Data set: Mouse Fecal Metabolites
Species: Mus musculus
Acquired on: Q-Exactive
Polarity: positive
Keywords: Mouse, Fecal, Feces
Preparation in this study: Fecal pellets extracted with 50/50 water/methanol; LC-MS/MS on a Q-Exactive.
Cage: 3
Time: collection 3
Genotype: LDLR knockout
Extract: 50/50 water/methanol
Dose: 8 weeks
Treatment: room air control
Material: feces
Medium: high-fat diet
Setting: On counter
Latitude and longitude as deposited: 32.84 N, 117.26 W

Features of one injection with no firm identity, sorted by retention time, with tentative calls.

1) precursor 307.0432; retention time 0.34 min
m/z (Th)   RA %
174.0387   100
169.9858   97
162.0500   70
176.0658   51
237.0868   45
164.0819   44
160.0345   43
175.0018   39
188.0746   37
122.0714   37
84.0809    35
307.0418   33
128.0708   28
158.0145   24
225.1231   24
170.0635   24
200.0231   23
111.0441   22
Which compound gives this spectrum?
Precursor loses C5H8O4 to 175.0018. Low-mass fragments fit 84.0809 C5H10N+. Commonly read as 84.0809 (lysine or pipecolate immonium), though other structures fit. Candidate ion formulas, none certain: C8H12N4O7P+, score 0.09. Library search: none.

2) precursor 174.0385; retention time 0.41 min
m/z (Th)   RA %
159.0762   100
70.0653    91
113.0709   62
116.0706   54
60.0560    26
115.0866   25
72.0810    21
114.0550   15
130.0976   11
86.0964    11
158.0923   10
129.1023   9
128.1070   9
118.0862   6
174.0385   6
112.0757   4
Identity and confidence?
Composition C5H5N5NaO+; not identified further. This ion alone may not settle the call. Much of the strong signal is not assigned to this ion.

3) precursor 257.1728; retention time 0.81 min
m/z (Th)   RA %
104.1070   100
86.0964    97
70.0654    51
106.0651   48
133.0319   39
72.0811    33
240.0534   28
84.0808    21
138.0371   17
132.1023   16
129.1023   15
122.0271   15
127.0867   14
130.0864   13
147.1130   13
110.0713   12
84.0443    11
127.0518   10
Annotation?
Low-mass fragments fit 106.0651 C7H8N+, 104.1070 C5H14NO+, 86.0964 C5H12N+, 84.0808 C5H10N+, 72.0811 C4H10N+, 70.0654 C4H8N+. Commonly read as 104.1070 (choline), 84.0808 (lysine or pipecolate immonium), 70.0654 (proline immonium), though other structures fit. No confident formula. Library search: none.

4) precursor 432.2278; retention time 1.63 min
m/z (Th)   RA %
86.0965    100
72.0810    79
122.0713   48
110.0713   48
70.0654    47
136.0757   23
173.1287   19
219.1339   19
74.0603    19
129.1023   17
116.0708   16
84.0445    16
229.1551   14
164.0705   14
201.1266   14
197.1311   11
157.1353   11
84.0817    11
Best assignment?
Low-mass fragments fit 116.0708 C5H10NO2+, 86.0965 C5H12N+, 84.0817 C5H10N+, 84.0445 C4H6NO+, 74.0603 C3H8NO+, 72.0810 C4H10N+, 70.0654 C4H8N+. Commonly read as 86.0965 (leucine or isoleucine immonium), 84.0445 (glutamate or glutamine fragment), 70.0654 (proline immonium), though other structures fit. Candidate ion formulas, none certain: C26H30N3O3+, score 0.32. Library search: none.

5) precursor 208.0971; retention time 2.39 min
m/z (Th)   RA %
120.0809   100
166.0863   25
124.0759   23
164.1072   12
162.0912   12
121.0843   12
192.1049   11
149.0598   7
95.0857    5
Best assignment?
[M+H]+ of C11H13NO3; best candidate, uncertain: N-acetylphenylalanine, CC(=O)NC(Cc1ccccc1)C(=O)O. Likely class: Carboxylic acids and derivatives. Confidence 0.63.
Annotated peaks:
  m/z 166.0863 C9H12NO2+
  m/z 164.1072 C10H14NO+
  m/z 162.0912 C10H12NO+
  m/z 149.0598 C9H9O2+
  m/z 124.0759 C7H10NO+
  m/z 120.0809 C8H10N+
  m/z 95.0857 C7H11+
Chance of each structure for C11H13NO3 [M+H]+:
  N-acetylphenylalanine, CC(=O)NC(Cc1ccccc1)C(=O)O (0.63)
  other (0.37)

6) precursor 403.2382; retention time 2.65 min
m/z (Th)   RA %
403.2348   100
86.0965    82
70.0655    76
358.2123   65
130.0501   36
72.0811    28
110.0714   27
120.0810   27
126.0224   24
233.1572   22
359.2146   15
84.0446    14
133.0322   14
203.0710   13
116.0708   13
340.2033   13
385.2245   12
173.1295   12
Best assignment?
Low-mass fragments fit 130.0501 C5H8NO3+, 120.0810 C8H10N+, 116.0708 C5H10NO2+, 86.0965 C5H12N+, 84.0446 C4H6NO+, 72.0811 C4H10N+, 70.0655 C4H8N+. Commonly read as 120.0810 (phenylalanine immonium), 86.0965 (leucine or isoleucine immonium), 84.0446 (glutamate or glutamine fragment), though other structures fit. No confident formula. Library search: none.

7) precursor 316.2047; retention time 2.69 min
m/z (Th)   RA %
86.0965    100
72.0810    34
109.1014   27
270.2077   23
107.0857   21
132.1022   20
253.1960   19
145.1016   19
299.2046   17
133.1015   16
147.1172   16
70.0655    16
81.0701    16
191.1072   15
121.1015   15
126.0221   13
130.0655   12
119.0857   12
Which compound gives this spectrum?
Low-mass fragments fit 147.1172 C11H15+, 145.1016 C11H13+, 133.1015 C10H13+, 130.0655 C9H8N+, 121.1015 C9H13+, 119.0857 C9H11+, 109.1014 C8H13+, 107.0857 C8H11+, 86.0965 C5H12N+, 81.0701 C6H9+, 72.0810 C4H10N+, 70.0655 C4H8N+. Commonly read as 86.0965 (leucine or isoleucine immonium), 70.0655 (proline immonium), though other structures fit. Candidate ion formulas, none certain: C16H31NO3P+, score 0.24; C15H30N3O2S+, score 0.10. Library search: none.

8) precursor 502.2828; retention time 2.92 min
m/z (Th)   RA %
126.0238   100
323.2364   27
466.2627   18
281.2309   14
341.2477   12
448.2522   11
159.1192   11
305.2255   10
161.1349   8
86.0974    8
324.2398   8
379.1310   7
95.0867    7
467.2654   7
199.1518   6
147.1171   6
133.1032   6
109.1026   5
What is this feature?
Ion C25H44NO7S+, likely [M+H]+ of C25H43NO7S; structure open. Much of the strong signal is not assigned to this ion.
